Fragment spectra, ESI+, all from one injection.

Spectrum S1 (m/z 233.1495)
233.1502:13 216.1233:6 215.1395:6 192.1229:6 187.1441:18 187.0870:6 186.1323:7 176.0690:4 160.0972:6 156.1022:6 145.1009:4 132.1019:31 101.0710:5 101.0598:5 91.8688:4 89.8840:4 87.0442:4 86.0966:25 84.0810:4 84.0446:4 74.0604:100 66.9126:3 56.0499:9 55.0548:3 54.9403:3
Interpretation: C10H21N2O4+; most likely C10H20N2O4 as [M+H]+. No structure assigned. Estimated probability 0.96. Observed at 33 s.
Peak assignments: m/z 56.0499 C3H6N+ | m/z 74.0604 C3H8NO+ | m/z 84.0810 C5H10N+ | m/z 86.0966 C5H12N+ | m/z 101.0598 C5H9O2+ | m/z 101.0710 C4H9N2O+ | m/z 132.1019 C6H14NO2+ | m/z 156.1022 C8H14NO2+ | m/z 160.0972 C7H14NO3+ | m/z 187.1441 C9H19N2O2+ | m/z 192.1229 C8H18NO4+ | m/z 215.1395 C10H19N2O3+ | m/z 216.1233 C10H18NO4+ | m/z 233.1502 precursor
Ranked candidates for C10H20N2O4 [M+H]+: Threonylleucine, CC(C)CC(NC(=O)C(N)C(C)O)C(=O)O, p=0.30 | Thr-Ile, CCC(C)C(NC(=O)C(N)C(C)O)C(=O)O, p=0.10 | none of these, p=0.60

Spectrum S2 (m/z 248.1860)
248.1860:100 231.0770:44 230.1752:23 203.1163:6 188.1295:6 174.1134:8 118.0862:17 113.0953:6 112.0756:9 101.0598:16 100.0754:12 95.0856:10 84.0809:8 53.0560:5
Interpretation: Composition C12H26NO4+; not identified further. Estimated probability 0.95. Observed at 32 s.
Peak assignments: m/z 84.0809 C5H10N+ | m/z 95.0856 C7H11+ | m/z 100.0754 C5H10NO+ | m/z 101.0598 C5H9O2+ | m/z 112.0756 C6H10NO+ | m/z 113.0953 C7H13O+ | m/z 118.0862 C5H12NO2+ | m/z 174.1134 C8H16NO3+ | m/z 230.1752 C12H24NO3+ | m/z 248.1860 precursor

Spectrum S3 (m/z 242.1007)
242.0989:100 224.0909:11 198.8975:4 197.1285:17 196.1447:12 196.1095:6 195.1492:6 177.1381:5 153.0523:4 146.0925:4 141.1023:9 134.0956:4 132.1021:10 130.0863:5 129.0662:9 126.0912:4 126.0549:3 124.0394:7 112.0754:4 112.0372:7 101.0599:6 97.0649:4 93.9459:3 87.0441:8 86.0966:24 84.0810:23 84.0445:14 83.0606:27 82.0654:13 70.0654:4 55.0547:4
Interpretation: C9H17NNaO5+; most likely C9H17NO5 as [M+Na]+. No structure assigned. This scan alone may not settle the call. Estimated probability 0.79. Observed at 32 s.
Peak assignments: m/z 55.0547 C4H7+ | m/z 70.0654 C4H8N+ | m/z 82.0654 C5H8N+ | m/z 84.0445 C4H6NO+ | m/z 84.0810 C5H10N+ | m/z 86.0966 C5H12N+ | m/z 87.0441 C4H7O2+ | m/z 97.0649 C6H9O+ | m/z 101.0599 C5H9O2+ | m/z 112.0372 C3H7NNaO2+ | m/z 112.0754 C6H10NO+ | m/z 124.0394 C6H6NO2+ | m/z 126.0549 C6H8NO2+ | m/z 126.0912 C7H12NO+ | m/z 130.0863 C6H12NO2+ | m/z 132.1021 C6H14NO2+ | m/z 153.0523 C6H10NaO3+ | m/z 242.0989 precursor
Ranked candidates for C9H17NO5 [M+Na]+: pantothenic acid, CC(C)(CO)C(O)C(=O)NCCC(=O)O, p=0.43 | none of these, p=0.57

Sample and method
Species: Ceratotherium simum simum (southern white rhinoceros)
Mass spectrometer: Q Exactive
Material: feces
Setting: zoo
Sex: female
Health: healthy
Latitude and longitude as deposited: 32.88 N, 117.23 W
Method: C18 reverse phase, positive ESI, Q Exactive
Extract: methanol-water (1:1)
Project: SD Zoo - Rhino fecal samples 2019
